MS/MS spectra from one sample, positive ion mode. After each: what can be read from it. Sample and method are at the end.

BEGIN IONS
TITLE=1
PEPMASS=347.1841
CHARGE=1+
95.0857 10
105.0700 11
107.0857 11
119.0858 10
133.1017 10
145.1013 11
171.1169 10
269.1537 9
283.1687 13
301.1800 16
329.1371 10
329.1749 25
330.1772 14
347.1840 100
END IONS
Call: Fragments with one fitting formula: 145.1013 C11H13+, 107.0857 C8H11+, 105.0700 C8H9+. Formula: undetermined. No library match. Retention time: 432 s.

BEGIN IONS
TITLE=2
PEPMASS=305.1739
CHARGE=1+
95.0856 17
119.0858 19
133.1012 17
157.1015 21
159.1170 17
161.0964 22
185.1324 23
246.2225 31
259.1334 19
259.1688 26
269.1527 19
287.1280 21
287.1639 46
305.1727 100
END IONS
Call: Fragments with one fitting formula: 157.1015 C12H13+, 119.0858 C9H11+, 95.0856 C7H11+. Formula: undetermined. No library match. Retention time: 410 s.

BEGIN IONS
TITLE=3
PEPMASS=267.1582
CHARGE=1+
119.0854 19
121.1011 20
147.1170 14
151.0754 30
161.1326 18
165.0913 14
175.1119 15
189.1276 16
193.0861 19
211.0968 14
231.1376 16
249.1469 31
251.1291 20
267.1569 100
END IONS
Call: Fragments with one fitting formula: 161.1326 C12H17+, 121.1011 C9H13+, 119.0854 C9H11+. Formula: undetermined. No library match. Retention time: 413 s.

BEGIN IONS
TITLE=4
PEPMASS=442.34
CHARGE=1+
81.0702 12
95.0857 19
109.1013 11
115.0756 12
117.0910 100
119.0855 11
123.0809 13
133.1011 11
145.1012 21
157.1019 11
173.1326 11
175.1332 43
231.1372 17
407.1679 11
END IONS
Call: Fragments with one fitting formula: 145.1012 C11H13+, 117.0910 C6H13O2+, 95.0857 C7H11+. Formula: undetermined. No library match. Retention time: 424 s.

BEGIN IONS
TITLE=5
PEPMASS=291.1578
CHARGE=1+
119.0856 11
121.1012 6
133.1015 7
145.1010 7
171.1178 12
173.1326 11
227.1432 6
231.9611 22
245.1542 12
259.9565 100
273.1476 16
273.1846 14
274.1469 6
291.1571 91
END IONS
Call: Fragments with one fitting formula: 173.1326 C13H17+, 145.1010 C11H13+, 119.0856 C9H11+. Formula: undetermined. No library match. Retention time: 419 s.

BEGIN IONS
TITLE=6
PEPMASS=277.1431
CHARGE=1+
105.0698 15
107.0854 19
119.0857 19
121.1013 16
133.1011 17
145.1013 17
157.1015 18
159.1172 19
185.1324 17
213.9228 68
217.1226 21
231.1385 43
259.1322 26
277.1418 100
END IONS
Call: Fragments with one fitting formula: 159.1172 C12H15+, 119.0857 C9H11+, 107.0854 C8H11+. Formula: undetermined. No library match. Retention time: 414 s.

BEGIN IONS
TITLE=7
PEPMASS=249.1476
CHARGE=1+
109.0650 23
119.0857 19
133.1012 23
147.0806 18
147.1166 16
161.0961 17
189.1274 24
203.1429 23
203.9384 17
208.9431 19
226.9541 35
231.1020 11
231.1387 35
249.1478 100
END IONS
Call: Fragments with one fitting formula: 133.1012 C10H13+, 119.0857 C9H11+, 109.0650 C7H9O+. Formula: undetermined. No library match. Retention time: 423 s.

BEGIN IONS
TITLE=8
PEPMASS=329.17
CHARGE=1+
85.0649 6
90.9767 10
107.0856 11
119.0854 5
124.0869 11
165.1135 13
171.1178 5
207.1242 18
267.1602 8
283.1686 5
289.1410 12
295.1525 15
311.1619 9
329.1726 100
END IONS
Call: Fragments with one fitting formula: 165.1135 C8H13N4+, 124.0869 C6H10N3+, 107.0856 C8H11+. Formula: undetermined. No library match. Retention time: 409 s.

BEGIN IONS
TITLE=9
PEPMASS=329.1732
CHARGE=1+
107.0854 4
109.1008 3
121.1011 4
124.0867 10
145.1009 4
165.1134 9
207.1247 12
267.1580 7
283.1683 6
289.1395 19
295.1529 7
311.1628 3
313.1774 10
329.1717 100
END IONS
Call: Fragments with one fitting formula: 145.1009 C11H13+, 124.0867 C6H10N3+, 107.0854 C8H11+. Formula: undetermined. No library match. Retention time: 425 s.

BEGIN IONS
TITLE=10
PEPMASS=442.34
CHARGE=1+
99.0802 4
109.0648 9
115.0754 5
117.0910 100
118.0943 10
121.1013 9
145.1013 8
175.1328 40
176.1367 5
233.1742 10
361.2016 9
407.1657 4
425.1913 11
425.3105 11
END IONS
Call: Fragments with one fitting formula: 121.1013 C9H13+, 117.0910 C6H13O2+, 109.0648 C7H9O+. Formula: undetermined. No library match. Retention time: 413 s.

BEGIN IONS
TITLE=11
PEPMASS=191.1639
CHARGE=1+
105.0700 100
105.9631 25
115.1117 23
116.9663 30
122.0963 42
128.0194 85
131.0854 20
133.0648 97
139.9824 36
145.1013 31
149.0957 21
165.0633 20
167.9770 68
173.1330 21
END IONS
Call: Formula: undetermined. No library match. Retention time: 412 s.

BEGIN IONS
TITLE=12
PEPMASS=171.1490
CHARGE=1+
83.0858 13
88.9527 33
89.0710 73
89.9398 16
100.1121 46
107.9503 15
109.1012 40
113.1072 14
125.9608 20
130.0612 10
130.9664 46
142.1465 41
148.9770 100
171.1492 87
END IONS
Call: Fragments with one fitting formula: 109.1012 C8H13+, 100.1121 C6H14N+, 89.0710 C3H9N2O+. Formula: undetermined. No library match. Retention time: 421 s.

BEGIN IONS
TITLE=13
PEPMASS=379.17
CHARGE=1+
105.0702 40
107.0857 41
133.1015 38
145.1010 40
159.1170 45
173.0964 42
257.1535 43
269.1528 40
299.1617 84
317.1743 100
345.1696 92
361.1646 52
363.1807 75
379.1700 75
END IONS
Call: Fragments with one fitting formula: 159.1170 C12H15+, 145.1010 C11H13+, 107.0857 C8H11+. Formula: undetermined. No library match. Retention time: 423 s.

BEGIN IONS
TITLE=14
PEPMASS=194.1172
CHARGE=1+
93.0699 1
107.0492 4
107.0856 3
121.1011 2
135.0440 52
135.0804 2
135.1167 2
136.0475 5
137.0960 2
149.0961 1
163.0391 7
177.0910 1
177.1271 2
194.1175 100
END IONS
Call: Fragments with one fitting formula: 107.0856 C8H11+, 107.0492 C7H7O+. Formula: undetermined. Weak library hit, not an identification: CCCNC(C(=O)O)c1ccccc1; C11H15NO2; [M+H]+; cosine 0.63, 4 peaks. Retention time: 416 s.

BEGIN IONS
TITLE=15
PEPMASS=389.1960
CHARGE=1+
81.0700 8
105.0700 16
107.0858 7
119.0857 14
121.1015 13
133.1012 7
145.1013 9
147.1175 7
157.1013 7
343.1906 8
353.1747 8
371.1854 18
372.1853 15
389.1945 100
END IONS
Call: Fragments with one fitting formula: 121.1015 C9H13+, 119.0857 C9H11+, 105.0700 C8H9+. Formula: undetermined. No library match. Retention time: 423 s.

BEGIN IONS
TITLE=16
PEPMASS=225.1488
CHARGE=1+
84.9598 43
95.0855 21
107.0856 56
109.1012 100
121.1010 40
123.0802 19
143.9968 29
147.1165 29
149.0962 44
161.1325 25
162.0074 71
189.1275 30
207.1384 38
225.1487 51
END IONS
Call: Fragments with one fitting formula: 149.0962 C10H13O+, 109.1012 C8H13+, 107.0856 C8H11+. Formula: undetermined. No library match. Retention time: 422 s.

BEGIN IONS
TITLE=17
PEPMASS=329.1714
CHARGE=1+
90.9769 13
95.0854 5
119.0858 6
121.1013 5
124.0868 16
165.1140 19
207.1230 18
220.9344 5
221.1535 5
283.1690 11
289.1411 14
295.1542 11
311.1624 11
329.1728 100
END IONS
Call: Fragments with one fitting formula: 124.0868 C6H10N3+, 121.1013 C9H13+, 119.0858 C9H11+. Formula: undetermined. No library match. Retention time: 418 s.

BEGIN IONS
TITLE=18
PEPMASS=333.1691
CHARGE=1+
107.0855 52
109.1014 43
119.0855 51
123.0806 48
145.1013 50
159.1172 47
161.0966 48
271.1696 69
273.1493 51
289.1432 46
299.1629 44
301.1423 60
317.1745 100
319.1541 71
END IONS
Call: Fragments with one fitting formula: 145.1013 C11H13+, 119.0855 C9H11+, 107.0855 C8H11+. Formula: undetermined. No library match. Retention time: 425 s.

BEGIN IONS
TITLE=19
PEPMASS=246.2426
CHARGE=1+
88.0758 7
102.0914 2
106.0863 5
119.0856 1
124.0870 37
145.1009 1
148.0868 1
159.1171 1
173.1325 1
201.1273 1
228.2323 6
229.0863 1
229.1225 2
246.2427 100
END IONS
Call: Fragments with one fitting formula: 106.0863 C4H12NO2+, 102.0914 C5H12NO+, 88.0758 C4H10NO+. Formula: undetermined. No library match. Retention time: 425 s.

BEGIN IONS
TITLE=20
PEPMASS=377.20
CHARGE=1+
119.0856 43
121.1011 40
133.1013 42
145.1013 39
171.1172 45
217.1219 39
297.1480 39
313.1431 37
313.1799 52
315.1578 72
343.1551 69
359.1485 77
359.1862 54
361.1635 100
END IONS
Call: Fragments with one fitting formula: 171.1172 C13H15+, 133.1013 C10H13+, 119.0856 C9H11+. Formula: undetermined. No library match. Retention time: 416 s.

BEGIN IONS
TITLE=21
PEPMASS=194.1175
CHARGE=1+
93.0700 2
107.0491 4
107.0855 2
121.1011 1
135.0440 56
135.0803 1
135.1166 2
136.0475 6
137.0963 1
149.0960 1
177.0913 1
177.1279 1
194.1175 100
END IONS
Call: Formula: undetermined. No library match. Retention time: 428 s.

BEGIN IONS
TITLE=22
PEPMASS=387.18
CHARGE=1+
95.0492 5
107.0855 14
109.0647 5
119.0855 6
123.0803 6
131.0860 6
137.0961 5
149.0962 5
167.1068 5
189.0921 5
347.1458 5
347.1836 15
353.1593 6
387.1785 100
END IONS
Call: Fragments with one fitting formula: 131.0860 C10H11+, 119.0855 C9H11+, 107.0855 C8H11+. Formula: undetermined. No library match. Retention time: 413 s.

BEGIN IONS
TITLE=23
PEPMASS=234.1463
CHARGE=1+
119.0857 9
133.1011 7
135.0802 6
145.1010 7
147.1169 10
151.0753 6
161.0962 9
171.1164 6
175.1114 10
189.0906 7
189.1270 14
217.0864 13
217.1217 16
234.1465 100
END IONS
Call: Formula: undetermined. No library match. Retention time: 412 s.

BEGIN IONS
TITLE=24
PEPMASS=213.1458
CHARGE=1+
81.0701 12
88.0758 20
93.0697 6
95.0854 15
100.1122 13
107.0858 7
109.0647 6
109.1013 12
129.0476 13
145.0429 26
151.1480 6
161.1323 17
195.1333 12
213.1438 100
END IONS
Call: Formula: undetermined. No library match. Retention time: 414 s.

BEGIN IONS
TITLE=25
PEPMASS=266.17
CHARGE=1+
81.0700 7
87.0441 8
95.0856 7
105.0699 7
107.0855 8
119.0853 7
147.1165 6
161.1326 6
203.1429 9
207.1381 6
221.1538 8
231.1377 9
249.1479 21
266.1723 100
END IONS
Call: Fragments with one fitting formula: 119.0853 C9H11+, 107.0855 C8H11+, 87.0441 C4H7O2+. Formula: undetermined. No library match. Retention time: 431 s.

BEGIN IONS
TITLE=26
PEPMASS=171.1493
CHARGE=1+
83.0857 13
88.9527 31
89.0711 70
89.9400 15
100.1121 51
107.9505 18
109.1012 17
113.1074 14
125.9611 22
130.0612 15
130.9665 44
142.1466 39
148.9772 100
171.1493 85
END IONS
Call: Fragments with one fitting formula: 109.1012 C8H13+, 100.1121 C6H14N+, 89.0711 C3H9N2O+. Formula: undetermined. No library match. Retention time: 430 s.

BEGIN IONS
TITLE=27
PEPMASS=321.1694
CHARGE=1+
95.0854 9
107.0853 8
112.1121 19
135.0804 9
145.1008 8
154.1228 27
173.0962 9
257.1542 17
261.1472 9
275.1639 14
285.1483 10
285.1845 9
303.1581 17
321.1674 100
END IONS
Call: Fragments with one fitting formula: 154.1228 C9H16NO+, 112.1121 C7H14N+, 95.0854 C7H11+. Formula: undetermined. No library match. Retention time: 414 s.

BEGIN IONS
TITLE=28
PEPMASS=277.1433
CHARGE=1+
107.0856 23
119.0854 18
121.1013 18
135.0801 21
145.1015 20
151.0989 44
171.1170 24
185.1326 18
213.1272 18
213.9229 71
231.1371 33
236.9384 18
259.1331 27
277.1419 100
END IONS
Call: Fragments with one fitting formula: 171.1170 C13H15+, 145.1015 C11H13+, 107.0856 C8H11+. Formula: undetermined. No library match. Retention time: 427 s.

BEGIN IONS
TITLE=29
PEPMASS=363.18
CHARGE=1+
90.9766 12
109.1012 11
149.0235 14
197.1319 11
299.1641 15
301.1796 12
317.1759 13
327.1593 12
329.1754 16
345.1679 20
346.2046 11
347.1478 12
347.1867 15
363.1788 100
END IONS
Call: Fragments with one fitting formula: 109.1012 C8H13+. Formula: undetermined. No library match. Retention time: 429 s.

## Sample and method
Source given for the study: environmental samples
MS platform: Q Exactive
Study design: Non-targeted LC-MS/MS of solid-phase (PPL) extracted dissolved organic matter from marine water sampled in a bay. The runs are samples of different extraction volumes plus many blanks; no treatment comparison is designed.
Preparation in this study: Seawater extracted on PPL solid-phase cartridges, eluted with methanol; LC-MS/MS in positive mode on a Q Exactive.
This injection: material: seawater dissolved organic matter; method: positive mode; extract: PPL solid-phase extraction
Dataset: Marine DOM Hawaii K-Bay Survey
